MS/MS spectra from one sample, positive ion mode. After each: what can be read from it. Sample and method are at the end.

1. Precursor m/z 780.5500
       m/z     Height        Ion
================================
  146.9821         57 C2H5NaO4P+
  184.0737         16
  465.2386          4 C23H39NaO6P+
  575.5047         31 C37H67O4+
  597.4863        100
  721.4789         69 C39H71NaO8P+ loss of C3H9N
  780.5525         44 C42H80NNaO8P+ (precursor)
Ion C42H80NNaO8P+, likely [M+Na]+ of C42H80NO8P; structure open. Class: Glycerophospholipids. Observed at 1151 s.

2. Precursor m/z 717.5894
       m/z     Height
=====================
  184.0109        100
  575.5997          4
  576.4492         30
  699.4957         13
Ion formula probably C40H82N2O6P+. This scan alone may not settle the call. Observed at 1163 s.

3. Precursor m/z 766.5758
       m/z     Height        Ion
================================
  183.9643        100 C2H3NO7P+
  480.2784          3
  526.2579         12
  625.4413         50
The ion is C44H81NO7P+. Class: Glycerophospholipids. This scan alone may not settle the call. Observed at 1179 s.

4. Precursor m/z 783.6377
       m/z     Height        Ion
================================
  184.0397        100 C11H6NO2+
  599.4782          9 C35H68O5P+
  600.4893          7
  723.4983         45
  724.4943         27
  765.5951         21
Likely the lipid SM 40:3;O2 (C45H87N2O6P, [M+H]+). This scan alone may not settle the call. Observed at 1248 s.

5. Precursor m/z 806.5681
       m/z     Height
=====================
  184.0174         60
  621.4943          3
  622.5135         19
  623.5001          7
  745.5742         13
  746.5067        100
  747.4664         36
Ion formula probably C46H81NO8P+. This scan alone may not settle the call. Observed at 1121 s.

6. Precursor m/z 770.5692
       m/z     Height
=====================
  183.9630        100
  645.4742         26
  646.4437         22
Ion formula probably C43H81NO8P+. This scan alone may not settle the call. Observed at 1092 s.

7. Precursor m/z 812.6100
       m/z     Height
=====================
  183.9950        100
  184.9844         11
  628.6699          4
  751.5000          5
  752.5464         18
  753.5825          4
Ion formula probably C44H88NNaO8P+. This scan alone may not settle the call. Observed at 1260 s.

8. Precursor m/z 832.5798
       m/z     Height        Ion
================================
  146.9820         40 C2H5NaO4P+
  341.3057          7 C21H41O3+
  489.2383          4 C25H39NaO6P+
  627.5353         16 C41H71O4+
  649.5176        100
  773.5099         18 C43H75NaO8P+ loss of C3H9N
  832.5864          5 C46H84NNaO8P+ (precursor)
A weak lead: PC 38:4, C46H84NO8P, [M+Na]+. Observed at 1244 s.

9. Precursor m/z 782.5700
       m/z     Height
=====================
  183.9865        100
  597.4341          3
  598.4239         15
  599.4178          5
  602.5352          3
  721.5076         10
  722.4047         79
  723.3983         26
Ion formula probably C44H81NO8P+. This scan alone may not settle the call. Observed at 1159 s.

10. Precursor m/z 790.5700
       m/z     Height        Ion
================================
  146.9820         12 C2H5NaO4P+
  585.5250         14 C39H69O3+
  607.5069         33
  731.4998        100 C41H73NaO7P+ loss of C3H9N
  790.5727         20 C44H82NNaO7P+ (precursor)
Ion C44H82NNaO7P+, likely [M+Na]+ of C44H82NO7P; structure open. Class: Glycerophospholipids. Observed at 1202 s.

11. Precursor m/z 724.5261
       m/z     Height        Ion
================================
  266.2630          3
  361.2976         33 C23H39NO2+•
  364.2474        100 C21H34NO4+
  583.4892          3
  706.4772         14
The ion is C41H75NO7P+. Class: Glycerophospholipids. This scan alone may not settle the call. Observed at 1210 s.

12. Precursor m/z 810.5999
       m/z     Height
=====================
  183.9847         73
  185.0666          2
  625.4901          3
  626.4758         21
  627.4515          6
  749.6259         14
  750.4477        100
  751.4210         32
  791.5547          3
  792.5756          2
The ion is C46H85NO8P+. This scan alone may not settle the call. Much of the strong signal is not assigned to this ion. Observed at 1266 s.

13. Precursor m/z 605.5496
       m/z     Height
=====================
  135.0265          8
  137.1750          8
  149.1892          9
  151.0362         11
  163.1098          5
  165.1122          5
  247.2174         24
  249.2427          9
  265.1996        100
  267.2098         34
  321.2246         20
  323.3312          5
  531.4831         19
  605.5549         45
The ion is C39H73O4+. This scan alone may not settle the call. Much of the strong signal is not assigned to this ion. Observed at 1116 s.

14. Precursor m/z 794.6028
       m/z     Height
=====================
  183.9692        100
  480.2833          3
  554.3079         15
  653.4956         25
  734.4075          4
Ion formula probably C46H85NO7P+. This scan alone may not settle the call. Much of the strong signal is not assigned to this ion. Observed at 1264 s.

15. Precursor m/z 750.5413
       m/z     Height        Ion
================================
  266.2374          2
  292.2191          2
  361.2004         27
  364.1861         56
  387.2234         28
  390.2032        100 C18H33NO6P+
  609.4218          7
  732.4305         19
Ion formula probably C43H77NO7P+. Class: Glycerophospholipids. This scan alone may not settle the call. Observed at 1218 s.

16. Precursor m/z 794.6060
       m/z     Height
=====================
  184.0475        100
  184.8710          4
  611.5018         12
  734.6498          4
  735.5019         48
The ion is C46H85NO7P+. This scan alone may not settle the call. Much of the strong signal is not assigned to this ion. Observed at 1204 s.

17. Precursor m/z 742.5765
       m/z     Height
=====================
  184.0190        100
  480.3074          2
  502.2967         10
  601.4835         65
Ion formula probably C42H81NO7P+. This scan alone may not settle the call. Much of the strong signal is not assigned to this ion. Observed at 1197 s.

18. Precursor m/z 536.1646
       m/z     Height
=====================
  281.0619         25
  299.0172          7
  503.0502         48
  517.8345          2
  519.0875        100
Likely siloxane background ion. This scan alone may not settle the call. Observed at 1117 s.

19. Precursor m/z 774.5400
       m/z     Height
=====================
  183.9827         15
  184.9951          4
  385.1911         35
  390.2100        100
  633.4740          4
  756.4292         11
The ion is C45H77NO7P+. Class: Glycerophospholipids. This scan alone may not settle the call. Observed at 1191 s.

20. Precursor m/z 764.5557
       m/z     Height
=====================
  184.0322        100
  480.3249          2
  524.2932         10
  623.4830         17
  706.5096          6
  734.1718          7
Ion formula probably C44H79NO7P+. This scan alone may not settle the call. Observed at 1106 s.

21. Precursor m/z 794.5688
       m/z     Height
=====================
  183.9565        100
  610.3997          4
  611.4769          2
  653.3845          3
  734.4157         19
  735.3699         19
Ion formula probably C45H81NO8P+. This scan alone may not settle the call. Observed at 1090 s.

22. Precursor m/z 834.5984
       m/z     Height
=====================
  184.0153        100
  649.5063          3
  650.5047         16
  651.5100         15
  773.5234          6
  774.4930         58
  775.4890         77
Ion formula probably C48H85NO8P+. This scan alone may not settle the call. Much of the strong signal is not assigned to this ion. Observed at 1190 s.

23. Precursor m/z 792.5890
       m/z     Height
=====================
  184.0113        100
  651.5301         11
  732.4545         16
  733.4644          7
Ion formula probably C46H83NO7P+. Observed at 1171 s.

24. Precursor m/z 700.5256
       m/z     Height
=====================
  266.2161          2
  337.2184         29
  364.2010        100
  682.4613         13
A weak lead: PE 34:1, C39H76NO8P, [M+H-H2O]+. Observed at 1230 s.

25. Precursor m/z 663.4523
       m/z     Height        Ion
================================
  551.3522          7
  552.3489         22
  607.5817         26
  608.4004        100 C38H57O4P+•
  609.0416          2
Likely Tris(2,4-di-tert-butylphenyl)phosphate, CC(C)(C)c1ccc(OP(=O)(Oc2ccc(C(C)(C)C)cc2C(C)(C)C)Oc2ccc(C(C)(C)C)cc2C(C)(C)C)c(C(C)(C)C)c1 (C42H63O4P, [M+H]+). Class: Organic phosphoric acids and derivatives. This scan alone may not settle the call. Observed at 1268 s.
Structure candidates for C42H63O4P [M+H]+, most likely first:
Tris(2,4-di-tert-butylphenyl)phosphate, CC(C)(C)c1ccc(OP(=O)(Oc2ccc(C(C)(C)C)cc2C(C)(C)C)Oc2ccc(C(C)(C)C)cc2C(C)(C)C)c(C(C)(C)C)c1 0.78
not listed 0.22

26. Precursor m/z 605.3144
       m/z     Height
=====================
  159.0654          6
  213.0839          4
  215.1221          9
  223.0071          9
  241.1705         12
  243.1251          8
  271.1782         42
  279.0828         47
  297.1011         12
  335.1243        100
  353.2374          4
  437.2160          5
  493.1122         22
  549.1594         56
The ion is C33H51O6P2+. This scan alone may not settle the call. Much of the strong signal is not assigned to this ion. Observed at 1216 s.

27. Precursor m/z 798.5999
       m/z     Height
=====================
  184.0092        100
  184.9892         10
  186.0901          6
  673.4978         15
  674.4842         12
Ion formula probably C45H85NO8P+. This scan alone may not settle the call. Observed at 1212 s.

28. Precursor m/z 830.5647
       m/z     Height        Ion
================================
  146.9819         47 C2H5NaO4P+
  339.2896          4
  489.2368          3
  625.5196         20
  647.5014        100
  771.4942         17 C43H73NaO8P+ loss of C3H9N
  830.5668          5 C46H82NNaO8P+ (precursor)
Ion C46H82NNaO8P+, likely [M+Na]+ of C46H82NO8P; structure open. Class: Glycerophospholipids. Observed at 1137 s.

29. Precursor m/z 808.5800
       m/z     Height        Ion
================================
  146.9819         52 C2H5NaO4P+
  184.0736         24
  465.2377          3
  603.5355         30 C39H71O4+
  625.5171        100
  749.5094         67 C41H75NaO8P+ loss of C3H9N
  808.5838         43 C44H84NNaO8P+ (precursor)
Ion formula probably C44H84NNaO8P+. Class: Glycerophospholipids. Observed at 1276 s.

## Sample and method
MS platform: LTQ Velos ETD
Run type: pooled QC
Method: LC-MS/MS lipidomics, positive mode
Study: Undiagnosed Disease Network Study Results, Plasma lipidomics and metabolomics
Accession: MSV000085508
